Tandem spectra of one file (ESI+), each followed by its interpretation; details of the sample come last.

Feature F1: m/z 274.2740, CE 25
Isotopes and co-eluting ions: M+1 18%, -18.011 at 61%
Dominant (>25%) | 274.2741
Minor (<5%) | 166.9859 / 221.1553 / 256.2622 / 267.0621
Ion formula probably C16H36NO2+. Eluted at 1170 s.

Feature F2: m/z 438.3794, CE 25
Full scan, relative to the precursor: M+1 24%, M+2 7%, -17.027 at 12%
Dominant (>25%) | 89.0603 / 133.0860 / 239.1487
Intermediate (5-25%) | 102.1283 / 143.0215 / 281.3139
Ion formula probably C23H52NO6+. Likely class: Organooxygen compounds. Estimated probability 0.86. Eluted at 1170 s.

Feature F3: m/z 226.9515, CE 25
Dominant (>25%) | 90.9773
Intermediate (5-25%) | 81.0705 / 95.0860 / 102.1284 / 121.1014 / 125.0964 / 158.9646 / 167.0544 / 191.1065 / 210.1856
Likely salt cluster ion: C3HO4F3Na3+. Estimated probability 0.97. The spectrum may be mixed. Eluted at 1174 s.

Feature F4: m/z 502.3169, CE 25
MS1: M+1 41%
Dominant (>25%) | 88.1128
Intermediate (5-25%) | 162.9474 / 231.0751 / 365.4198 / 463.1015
Fragments with one fitting formula: 88.1128 C5H14N+. Ranked ion formulas (unconfirmed): C29H44NO6+, score 0.45. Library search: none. Eluted at 1179 s.

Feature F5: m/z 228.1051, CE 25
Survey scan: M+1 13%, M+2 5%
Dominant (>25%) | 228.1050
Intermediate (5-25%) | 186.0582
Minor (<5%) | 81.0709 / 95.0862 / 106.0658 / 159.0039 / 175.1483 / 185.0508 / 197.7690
Neutral losses: C3H6 to 186.0582. Fragments with one fitting formula: 106.0658 C7H8N+, 95.0862 C7H11+. Formula: undetermined. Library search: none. Eluted at 1165 s.

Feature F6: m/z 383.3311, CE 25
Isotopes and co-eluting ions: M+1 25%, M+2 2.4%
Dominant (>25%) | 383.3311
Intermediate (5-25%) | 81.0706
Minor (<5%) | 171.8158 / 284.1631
Ion formula probably C27H43O+. Likely class: Steroids and steroid derivatives. Estimated probability 0.78. Eluted at 1170 s.
Candidates for C27H42O [M+H]+, with the chance of each: 3,5-cholestadien-7-one, CC(C)CCCC(C)C1CCC2C3C(=O)C=C4C=CCCC4(C)C3CCC12C 0.35 | none of these 0.65

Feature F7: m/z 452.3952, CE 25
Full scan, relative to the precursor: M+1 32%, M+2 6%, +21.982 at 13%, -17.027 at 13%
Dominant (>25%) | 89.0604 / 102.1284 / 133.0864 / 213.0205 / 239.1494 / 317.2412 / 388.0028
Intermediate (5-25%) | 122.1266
Ion formula probably C24H54NO6+. Estimated probability 0.85. Eluted at 1177 s.

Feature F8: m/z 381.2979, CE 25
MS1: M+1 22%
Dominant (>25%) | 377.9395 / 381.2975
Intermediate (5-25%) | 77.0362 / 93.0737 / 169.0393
Ion formula probably C21H42NaO4+. Eluted at 1175 s.

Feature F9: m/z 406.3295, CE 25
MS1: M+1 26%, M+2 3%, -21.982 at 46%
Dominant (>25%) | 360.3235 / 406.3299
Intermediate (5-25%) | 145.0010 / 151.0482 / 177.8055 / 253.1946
Ion formula probably C23H45NNaO3+. This scan alone may not settle the call. Eluted at 1168 s.

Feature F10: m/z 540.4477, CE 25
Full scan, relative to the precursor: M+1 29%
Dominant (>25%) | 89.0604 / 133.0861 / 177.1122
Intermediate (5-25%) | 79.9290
Tentatively CCCCCCCCCCCCCCOCCOCCOCCOCCOCCOCCOCCO or a related isomer (C28H58O8, [M+NH4]+). Likely class: Organooxygen compounds. Estimated probability 0.52. Eluted at 1171 s.
Candidates for C28H58O8 [M+NH4]+, with the chance of each: CCCCCCCCCCCCCCOCCOCCOCCOCCOCCOCCOCCO 0.35 | none of these 0.65

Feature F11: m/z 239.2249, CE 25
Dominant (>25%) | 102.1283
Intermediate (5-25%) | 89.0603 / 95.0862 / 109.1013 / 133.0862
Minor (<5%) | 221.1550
Fragments with one fitting formula: 102.1283 C6H16N+. Formula: undetermined. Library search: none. The spectrum may be mixed. Eluted at 1169 s.

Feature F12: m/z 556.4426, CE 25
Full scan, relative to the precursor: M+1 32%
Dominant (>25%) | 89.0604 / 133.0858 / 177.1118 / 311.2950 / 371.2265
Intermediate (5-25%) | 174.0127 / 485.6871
Tentatively Octaethylene glycol monododecyl ether, CCCCCCCCCCCCOCCOCCOCCOCCOCCOCCOCCOCCO or a related isomer (C28H58O9, [M+NH4]+). Likely class: Organooxygen compounds. This scan alone may not settle the call. Estimated probability 0.66. Eluted at 1169 s.
Candidates for C28H58O9 [M+NH4]+, with the chance of each: Octaethylene glycol monododecyl ether, CCCCCCCCCCCCOCCOCCOCCOCCOCCOCCOCCOCCO 0.66 | none of these 0.34

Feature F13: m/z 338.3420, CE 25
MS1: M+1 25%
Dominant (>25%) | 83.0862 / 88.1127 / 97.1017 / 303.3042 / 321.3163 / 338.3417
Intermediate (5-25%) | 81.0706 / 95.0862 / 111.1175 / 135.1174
Neutral losses: NH3 to 321.3163. Likely formula C22H43NO ([M+H]+, ion C22H44NO+). Likely class: Fatty Acyls. Estimated probability 0.95. Eluted at 1178 s.

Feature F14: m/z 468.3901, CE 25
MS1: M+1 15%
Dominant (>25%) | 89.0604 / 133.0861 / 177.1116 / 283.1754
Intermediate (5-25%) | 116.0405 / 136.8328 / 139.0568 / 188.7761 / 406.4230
Ion formula probably C24H54NO7+. This scan alone may not settle the call. Estimated probability 0.80. Eluted at 1167 s.
Candidates for C24H50O7 [M+NH4]+, with the chance of each: Hexaethylene glycol monododecyl ether, CCCCCCCCCCCCOCCOCCOCCOCCOCCOCCO 0.25 | none of these 0.75

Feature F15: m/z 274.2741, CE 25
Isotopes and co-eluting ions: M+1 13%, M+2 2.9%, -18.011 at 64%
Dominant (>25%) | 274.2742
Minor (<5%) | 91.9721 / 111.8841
Ion formula probably C16H36NO2+. This scan alone may not settle the call. Eluted at 1178 s.

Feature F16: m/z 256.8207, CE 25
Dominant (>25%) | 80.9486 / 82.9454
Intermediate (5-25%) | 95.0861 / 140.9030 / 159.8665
Reads as inorganic or metal-containing ion. This scan alone may not settle the call. Estimated probability 0.78. Eluted at 1172 s.

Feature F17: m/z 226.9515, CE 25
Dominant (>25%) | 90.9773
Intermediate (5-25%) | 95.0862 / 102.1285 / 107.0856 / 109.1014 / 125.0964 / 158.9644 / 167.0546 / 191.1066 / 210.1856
Likely salt cluster ion: C3HO4F3Na3+. Estimated probability 0.97. The spectrum may be mixed. Eluted at 1165 s.

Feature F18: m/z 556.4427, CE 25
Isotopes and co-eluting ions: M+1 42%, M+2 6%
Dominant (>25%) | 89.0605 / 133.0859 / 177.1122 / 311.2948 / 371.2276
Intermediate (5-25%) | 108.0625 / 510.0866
Main product ions: 177.1122 C8H17O4+, 133.0859 C6H13O3+, 89.0605 C4H9O2+. [M+NH4]+ of C28H58O9; probably Octaethylene glycol monododecyl ether, CCCCCCCCCCCCOCCOCCOCCOCCOCCOCCOCCOCCO or a near isomer. Likely class: Organooxygen compounds. Estimated probability 0.73. Eluted at 1177 s.
Candidates for C28H58O9 [M+NH4]+, with the chance of each: Octaethylene glycol monododecyl ether, CCCCCCCCCCCCOCCOCCOCCOCCOCCOCCOCCOCCO 0.73 | none of these 0.27

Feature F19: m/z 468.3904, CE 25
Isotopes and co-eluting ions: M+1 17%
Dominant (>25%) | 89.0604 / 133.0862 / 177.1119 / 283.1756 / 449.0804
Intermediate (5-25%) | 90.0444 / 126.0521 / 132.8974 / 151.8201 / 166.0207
Ion formula probably C24H54NO7+. This scan alone may not settle the call. Estimated probability 0.73. Eluted at 1175 s.
Candidates for C24H50O7 [M+NH4]+, with the chance of each: Hexaethylene glycol monododecyl ether, CCCCCCCCCCCCOCCOCCOCCOCCOCCOCCO 0.26 | none of these 0.74

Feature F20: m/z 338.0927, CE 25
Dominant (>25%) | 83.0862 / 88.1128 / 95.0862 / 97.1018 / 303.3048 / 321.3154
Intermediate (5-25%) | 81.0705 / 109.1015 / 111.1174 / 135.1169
Fragments with one fitting formula: 135.1169 C10H15+, 97.1018 C7H13+, 95.0862 C7H11+, 88.1128 C5H14N+, 83.0862 C6H11+. Formula: undetermined. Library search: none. The spectrum may be mixed. Eluted at 1174 s.

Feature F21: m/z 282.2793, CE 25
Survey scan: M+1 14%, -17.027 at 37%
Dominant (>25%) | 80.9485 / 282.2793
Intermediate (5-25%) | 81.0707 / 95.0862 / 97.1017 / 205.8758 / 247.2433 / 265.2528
Neutral losses: NH3 to 265.2528, H2O + NH3 to 247.2433. Peaks explained: 97.1017 C7H13+, 95.0862 C7H11+. Ion formula C18H36NO+; adduct and structure open. Possibly formed in the source. Eluted at 1174 s.

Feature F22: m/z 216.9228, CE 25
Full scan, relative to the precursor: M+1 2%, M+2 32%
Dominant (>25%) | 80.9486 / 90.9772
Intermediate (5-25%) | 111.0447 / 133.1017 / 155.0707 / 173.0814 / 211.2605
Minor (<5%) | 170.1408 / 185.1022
Likely salt cluster ion: C2H2O4ClNa4+. Estimated probability 0.97. Eluted at 1177 s.

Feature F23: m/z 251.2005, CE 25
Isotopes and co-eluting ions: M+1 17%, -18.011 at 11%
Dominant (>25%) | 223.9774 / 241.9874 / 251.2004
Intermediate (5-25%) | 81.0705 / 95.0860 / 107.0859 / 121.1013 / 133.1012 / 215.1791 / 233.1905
Neutral losses: H2O to 233.1905, 2 H2O to 215.1791. Main product ions: 233.1905 C16H25O+, 95.0860 C7H11+. Ion formula C16H27O2+; adduct and structure open. Eluted at 1167 s.

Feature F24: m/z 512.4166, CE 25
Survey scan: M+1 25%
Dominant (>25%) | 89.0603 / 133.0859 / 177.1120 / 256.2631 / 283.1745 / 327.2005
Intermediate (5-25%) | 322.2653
Tentatively Dodecylheptaglycol, CCCCCCCCCCCCOCCOCCOCCOCCOCCOCCOCCO or a related isomer (C26H54O8, [M+NH4]+). Likely class: Organooxygen compounds. This scan alone may not settle the call. Estimated probability 0.68. Eluted at 1165 s.
Candidates for C26H54O8 [M+NH4]+, with the chance of each: Dodecylheptaglycol, CCCCCCCCCCCCOCCOCCOCCOCCOCCOCCOCCO 0.68 | none of these 0.32

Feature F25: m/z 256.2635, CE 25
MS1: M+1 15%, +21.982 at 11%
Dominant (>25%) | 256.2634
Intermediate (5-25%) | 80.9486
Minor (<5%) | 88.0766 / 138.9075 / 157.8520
Ion formula C16H34NO+; adduct and structure open. Eluted at 1165 s.

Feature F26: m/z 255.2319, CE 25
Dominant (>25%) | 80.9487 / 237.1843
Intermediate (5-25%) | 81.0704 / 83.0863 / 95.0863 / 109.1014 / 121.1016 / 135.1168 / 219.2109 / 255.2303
Main product ions: 121.1016 C9H13+, 95.0863 C7H11+, 83.0863 C6H11+, 81.0704 C6H9+. Ion formula C16H31O2+; adduct and structure open. Estimated probability 0.98. The spectrum may be mixed. Eluted at 1170 s.
Candidates for C16H30O2 [M+H]+, with the chance of each: 11Z-Tetradecenyl acetate, CCC=CCCCCCCCCCCOC(C)=O 0.08 | 16-Hexadecanolide, O=C1CCCCCCCCCCCCCCCO1 0.06 | none of these 0.86

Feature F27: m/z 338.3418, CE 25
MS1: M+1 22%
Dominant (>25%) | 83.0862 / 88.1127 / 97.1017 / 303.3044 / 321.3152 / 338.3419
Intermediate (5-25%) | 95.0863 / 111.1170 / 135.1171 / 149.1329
Assigned ions: 88.1127 C5H14N+, 83.0862 C6H11+. Likely formula C22H43NO ([M+H]+, ion C22H44NO+). Likely class: Fatty Acyls. Estimated probability 0.95. Eluted at 1171 s.

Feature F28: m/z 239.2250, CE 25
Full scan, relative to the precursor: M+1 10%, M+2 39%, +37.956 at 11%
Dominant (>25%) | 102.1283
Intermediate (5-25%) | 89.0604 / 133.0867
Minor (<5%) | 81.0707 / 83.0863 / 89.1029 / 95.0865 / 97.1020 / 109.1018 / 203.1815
Fragments with one fitting formula: 102.1283 C6H16N+. Formula: undetermined. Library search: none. Eluted at 1177 s.

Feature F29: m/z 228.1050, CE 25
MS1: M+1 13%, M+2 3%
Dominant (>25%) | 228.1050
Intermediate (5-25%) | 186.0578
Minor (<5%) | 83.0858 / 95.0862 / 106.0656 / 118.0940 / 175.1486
Neutral losses: C3H6 to 186.0578. Fragments with one fitting formula: 106.0656 C7H8N+, 95.0862 C7H11+, 83.0858 C6H11+. Formula: undetermined. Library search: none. Eluted at 1173 s.

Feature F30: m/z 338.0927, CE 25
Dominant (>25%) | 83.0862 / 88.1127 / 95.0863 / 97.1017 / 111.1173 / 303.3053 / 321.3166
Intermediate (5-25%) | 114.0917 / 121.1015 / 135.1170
Fragments with one fitting formula: 111.1173 C8H15+, 97.1017 C7H13+, 95.0863 C7H11+, 88.1127 C5H14N+, 83.0862 C6H11+. Formula: undetermined. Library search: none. The spectrum may be mixed. Eluted at 1165 s.

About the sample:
Organism or sample type: Homo sapiens
Instrument: Thermo Q Exactive Orbitrap
Sample metadata: material: renal cancer cells; medium: DMEM with 10% fetal bovine serum; genotype: STBD1 knockdown (shSTBD1); extract: methanol-chloroform lipid extraction; method: positive ion mode; strain: RCC4
Project: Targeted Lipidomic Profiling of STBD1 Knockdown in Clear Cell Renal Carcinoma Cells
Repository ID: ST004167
